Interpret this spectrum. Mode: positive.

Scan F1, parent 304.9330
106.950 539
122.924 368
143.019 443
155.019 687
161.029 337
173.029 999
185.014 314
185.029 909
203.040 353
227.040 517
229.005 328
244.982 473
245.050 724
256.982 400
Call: Not annotated. RT = 0.2 min

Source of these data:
Sample origin: Homo sapiens
Acquired on: Q Exactive
Time: day 32
Extract: ethanol-water (1:1)
Material: skin swab
Treatment: bacteriophage therapy with antibiotics
Clinical group: Staphylococcus aureus device infection
Method: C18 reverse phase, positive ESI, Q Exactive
Study: Bacteriophage
Repository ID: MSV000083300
